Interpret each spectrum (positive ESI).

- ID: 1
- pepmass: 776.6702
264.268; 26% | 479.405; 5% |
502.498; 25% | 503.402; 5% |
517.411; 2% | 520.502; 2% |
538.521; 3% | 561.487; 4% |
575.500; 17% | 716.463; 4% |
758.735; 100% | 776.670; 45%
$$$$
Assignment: Ion formula C48H90NO6+; adduct and structure open. A better scan would help confirm this. Retention 9.6 min.

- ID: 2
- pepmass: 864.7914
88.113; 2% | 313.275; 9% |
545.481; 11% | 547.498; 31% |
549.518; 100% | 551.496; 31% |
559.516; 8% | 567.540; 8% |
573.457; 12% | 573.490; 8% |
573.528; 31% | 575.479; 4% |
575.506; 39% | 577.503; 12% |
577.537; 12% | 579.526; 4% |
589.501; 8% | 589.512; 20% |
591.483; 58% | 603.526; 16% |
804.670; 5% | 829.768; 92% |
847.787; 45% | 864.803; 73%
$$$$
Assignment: Best ion formula, uncertain: C54H106NO6+. A better scan would help confirm this. Retention 9.7 min.

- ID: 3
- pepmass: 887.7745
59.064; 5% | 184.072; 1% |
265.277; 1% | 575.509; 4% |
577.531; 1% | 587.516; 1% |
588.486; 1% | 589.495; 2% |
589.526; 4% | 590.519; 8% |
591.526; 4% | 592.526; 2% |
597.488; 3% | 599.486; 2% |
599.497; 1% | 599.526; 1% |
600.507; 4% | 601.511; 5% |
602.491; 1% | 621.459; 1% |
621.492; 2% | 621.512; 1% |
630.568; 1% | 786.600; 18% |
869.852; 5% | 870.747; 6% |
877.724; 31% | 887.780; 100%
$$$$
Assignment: Best ion formula, uncertain: C55H103N2O6+. This ion alone may not settle the call. Retention 10.2 min.

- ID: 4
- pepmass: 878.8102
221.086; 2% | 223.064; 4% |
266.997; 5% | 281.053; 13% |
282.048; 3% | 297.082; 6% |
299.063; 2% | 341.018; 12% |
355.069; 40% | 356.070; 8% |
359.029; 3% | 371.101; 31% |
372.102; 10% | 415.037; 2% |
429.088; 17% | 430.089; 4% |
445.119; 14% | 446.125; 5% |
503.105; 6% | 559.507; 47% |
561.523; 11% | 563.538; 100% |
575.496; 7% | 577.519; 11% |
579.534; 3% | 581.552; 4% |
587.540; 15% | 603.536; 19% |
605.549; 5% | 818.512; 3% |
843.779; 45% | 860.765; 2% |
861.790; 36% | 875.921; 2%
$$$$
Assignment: Losses from the precursor: NH3 to 861.790, H2O + NH3 to 843.779. Retention 9.8 min.

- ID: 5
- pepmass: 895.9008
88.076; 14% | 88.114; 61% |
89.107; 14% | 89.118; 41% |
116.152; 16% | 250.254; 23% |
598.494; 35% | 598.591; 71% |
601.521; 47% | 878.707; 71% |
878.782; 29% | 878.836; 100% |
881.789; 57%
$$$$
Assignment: Fragments with one fitting formula: 89.107 C4H13N2+, 88.076 C4H10NO+. Retention 10.3 min.

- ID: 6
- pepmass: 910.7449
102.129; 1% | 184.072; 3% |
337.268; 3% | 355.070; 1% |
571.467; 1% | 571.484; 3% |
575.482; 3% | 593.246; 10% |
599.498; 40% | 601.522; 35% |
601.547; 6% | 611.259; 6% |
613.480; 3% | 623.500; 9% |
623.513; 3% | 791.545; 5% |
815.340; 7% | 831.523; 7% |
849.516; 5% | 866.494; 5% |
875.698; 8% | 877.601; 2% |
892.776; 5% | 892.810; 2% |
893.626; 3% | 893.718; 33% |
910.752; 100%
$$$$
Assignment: Fragment formulas: 623.500 C41H67O4+, 613.480 C39H65O5+, 575.482 C40H63O2+. Best ion formula, uncertain: C57H100NO7+. Retention 9.7 min.

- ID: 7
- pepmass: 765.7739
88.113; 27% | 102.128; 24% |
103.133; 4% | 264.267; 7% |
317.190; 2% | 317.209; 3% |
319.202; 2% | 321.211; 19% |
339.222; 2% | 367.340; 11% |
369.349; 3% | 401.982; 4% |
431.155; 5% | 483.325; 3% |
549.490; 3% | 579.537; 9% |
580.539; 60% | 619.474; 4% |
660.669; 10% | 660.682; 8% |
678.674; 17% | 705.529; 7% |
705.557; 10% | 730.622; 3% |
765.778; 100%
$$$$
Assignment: Fragments with one fitting formula: 102.128 C6H16N+, 88.113 C5H14N+. Retention 9.4 min.

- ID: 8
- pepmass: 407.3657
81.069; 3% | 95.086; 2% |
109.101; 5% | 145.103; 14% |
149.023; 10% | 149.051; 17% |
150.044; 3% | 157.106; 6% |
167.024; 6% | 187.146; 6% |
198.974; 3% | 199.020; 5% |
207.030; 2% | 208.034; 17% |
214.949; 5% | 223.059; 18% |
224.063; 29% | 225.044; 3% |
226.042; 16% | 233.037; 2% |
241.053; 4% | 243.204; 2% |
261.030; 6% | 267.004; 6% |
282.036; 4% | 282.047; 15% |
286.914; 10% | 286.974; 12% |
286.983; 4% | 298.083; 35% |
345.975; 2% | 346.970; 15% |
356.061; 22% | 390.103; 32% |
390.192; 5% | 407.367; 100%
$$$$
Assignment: Fragments with one fitting formula: 109.101 C8H13+, 95.086 C7H11+. Retention 9.6 min.

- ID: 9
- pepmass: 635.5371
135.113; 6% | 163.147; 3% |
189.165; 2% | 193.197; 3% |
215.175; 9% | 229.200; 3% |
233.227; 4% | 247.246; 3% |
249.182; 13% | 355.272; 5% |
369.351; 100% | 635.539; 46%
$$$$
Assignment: Best ion formula, uncertain: C43H71O3+. A better scan would help confirm this. Estimated probability 0.72. Retention 9.8 min.
Possible structures for C43H70O3 [M+H]+ (probability): CCCCCCc1ccc(CCCCCC(=O)OC2CCC3(C)C(=CCC4C3CCC3(C)C(C(C)CCCC(C)C)CCC43)C2)o1 (0.07); CCCCCc1ccc(CCCCCCC(=O)OC2CCC3(C)C(=CCC4C3CCC3(C)C(C(C)CCCC(C)C)CCC43)C2)o1 (0.03); something else (0.90)

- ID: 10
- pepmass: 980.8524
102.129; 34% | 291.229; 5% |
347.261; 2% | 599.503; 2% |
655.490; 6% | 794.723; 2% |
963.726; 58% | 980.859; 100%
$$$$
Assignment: Best ion formula, uncertain: C63H112NO6+. The selected precursor is its M+2 isotope peak. Retention 10.1 min.

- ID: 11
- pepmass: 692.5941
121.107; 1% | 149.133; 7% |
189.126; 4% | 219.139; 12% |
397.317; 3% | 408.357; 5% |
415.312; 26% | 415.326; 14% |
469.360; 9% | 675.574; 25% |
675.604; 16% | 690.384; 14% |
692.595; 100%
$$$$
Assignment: Losses from the precursor: NH3 to 675.574. Best ion formula, uncertain: C46H78NO3+. A better scan would help confirm this. Retention 9.9 min.

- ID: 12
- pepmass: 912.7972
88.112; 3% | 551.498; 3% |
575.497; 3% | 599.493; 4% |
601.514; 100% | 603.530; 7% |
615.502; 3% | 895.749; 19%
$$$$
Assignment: Best ion formula, uncertain: C58H106NO6+. This spectrum alone may not be enough to confirm it. Retention 9.8 min.

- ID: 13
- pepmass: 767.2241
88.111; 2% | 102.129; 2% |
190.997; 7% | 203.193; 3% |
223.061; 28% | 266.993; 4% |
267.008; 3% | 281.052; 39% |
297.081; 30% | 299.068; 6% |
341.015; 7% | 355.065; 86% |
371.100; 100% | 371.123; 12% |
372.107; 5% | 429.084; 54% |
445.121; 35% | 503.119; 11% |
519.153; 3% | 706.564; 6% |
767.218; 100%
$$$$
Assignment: Reads as siloxane background ion. Estimated probability 0.95. Retention 9.4 min.

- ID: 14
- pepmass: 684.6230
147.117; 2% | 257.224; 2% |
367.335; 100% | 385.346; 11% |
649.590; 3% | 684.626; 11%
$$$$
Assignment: Assigned ions: 385.346 C27H45O+, 367.335 C27H43+. Best ion formula, uncertain: C45H82NO3+. Estimated probability 0.65. Retention 9.8 min.
Possible structures for C45H78O3 [M+NH4]+ (probability): CCCCCCCCC=CCCCCCCCC(=O)OC1CC(O)CC2=CCC3C4CCC(C(C)CCCC(C)C)C4(C)CCC3C21C (0.17); CCCCCCCCC=CCCCCCCCC(=O)OC1CCC2(C)C(=CC(O)C3C2CCC2(C)C(C(C)CCCC(C)C)CCC32)C1 (0.12); CCCCCCCCC=CCCCCCCCC(=O)OC1C=C2CC(O)CCC2(C)C2CCC3(C)C(C(C)CCCC(C)C)CCC3C12 (0.10); something else (0.61)

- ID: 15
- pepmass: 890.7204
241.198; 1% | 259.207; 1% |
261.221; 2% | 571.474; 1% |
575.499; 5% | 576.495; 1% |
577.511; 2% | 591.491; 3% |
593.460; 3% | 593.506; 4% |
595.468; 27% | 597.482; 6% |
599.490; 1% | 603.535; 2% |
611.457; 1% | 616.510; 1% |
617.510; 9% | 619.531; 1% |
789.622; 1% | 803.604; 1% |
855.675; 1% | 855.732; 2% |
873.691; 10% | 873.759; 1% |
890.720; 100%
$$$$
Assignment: Ion formula C57H96NO6+; adduct and structure open. A better scan would help confirm this. Retention 9.5 min.

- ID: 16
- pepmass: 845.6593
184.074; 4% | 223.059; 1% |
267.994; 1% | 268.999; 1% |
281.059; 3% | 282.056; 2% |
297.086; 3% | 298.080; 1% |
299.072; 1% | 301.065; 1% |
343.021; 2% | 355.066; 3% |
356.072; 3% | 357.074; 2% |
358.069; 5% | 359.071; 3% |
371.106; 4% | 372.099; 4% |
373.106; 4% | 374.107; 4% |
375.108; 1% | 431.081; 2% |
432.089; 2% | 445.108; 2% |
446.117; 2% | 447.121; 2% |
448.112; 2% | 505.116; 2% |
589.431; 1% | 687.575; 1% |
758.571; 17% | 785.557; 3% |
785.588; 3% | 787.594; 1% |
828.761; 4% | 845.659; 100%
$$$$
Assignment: Ion formula C53H90NaO6+; adduct and structure open. This ion alone may not settle the call. Retention 9.7 min.

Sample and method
Run type: pooled QC
Dataset: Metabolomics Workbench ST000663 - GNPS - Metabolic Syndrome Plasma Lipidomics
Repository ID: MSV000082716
